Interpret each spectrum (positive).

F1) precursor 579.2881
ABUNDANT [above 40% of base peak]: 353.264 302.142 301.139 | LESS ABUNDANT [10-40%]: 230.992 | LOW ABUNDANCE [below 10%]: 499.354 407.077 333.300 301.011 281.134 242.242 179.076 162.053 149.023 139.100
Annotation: Tentative composition C32H44NaO8+. A better scan would help confirm this. Estimated probability 0.68. It comes off at 6.6 min.
Annotated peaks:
301.139 C16H22NaO4+
149.023 C8H5O3+

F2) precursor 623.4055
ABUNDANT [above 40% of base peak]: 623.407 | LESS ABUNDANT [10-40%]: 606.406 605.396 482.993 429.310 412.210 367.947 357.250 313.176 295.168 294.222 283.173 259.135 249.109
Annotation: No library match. Formula: undetermined. Precursor loses H2O to 605.396. It comes off at 7.3 min.

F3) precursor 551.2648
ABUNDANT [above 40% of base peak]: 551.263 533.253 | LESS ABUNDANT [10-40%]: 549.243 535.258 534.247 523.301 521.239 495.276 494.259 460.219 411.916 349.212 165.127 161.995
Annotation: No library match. Formula: undetermined. Precursor loses H2O to 533.253. It comes off at 7.8 min.

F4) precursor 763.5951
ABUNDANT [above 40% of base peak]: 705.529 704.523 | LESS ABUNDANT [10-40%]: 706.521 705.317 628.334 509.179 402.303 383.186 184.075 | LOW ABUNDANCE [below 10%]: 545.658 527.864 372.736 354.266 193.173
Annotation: Tentatively the lipid PC 33:1 (C41H80NO8P, [M+NH4]+). Estimated probability 0.63. It comes off at 8.9 min.
Annotated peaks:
704.523 C38H75NO8P+ loss of C3H9N

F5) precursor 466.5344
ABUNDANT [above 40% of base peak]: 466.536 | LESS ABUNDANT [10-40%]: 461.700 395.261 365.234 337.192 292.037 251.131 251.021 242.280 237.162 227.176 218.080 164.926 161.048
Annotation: Tentative composition C32H68N+. Some main peaks are unassigned, so the spectrum may be mixed. It comes off at 9.1 min.

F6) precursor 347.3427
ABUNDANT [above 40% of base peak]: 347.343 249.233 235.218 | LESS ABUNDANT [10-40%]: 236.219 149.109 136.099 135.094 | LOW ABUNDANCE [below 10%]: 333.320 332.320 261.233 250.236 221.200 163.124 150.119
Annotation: Tentative composition C23H43N2+. Estimated probability 0.71. It comes off at 10.0 min.
Annotated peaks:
347.343 C23H43N2+ precursor
261.233 C17H29N2+ loss of C6H14
249.233 C16H29N2+ loss of C7H14
235.218 C15H27N2+
221.200 C14H25N2+
163.124 C10H15N2+

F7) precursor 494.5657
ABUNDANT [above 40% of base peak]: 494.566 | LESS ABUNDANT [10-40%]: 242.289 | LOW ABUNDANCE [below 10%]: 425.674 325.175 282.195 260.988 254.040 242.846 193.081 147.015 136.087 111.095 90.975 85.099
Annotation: Tentative composition C34H72N+. It comes off at 10.2 min.

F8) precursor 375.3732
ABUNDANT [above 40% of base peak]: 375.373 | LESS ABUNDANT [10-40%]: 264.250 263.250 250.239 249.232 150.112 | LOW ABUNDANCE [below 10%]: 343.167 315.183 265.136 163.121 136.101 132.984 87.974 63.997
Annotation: Tentative composition C25H47N2+. It comes off at 10.7 min.

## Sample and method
Organism or sample type: Porites
Acquired on: maXis
Study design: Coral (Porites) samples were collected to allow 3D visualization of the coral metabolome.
Sample: material: coral tissue
Dataset: 3D Coral Metabolomics
Tags: coral
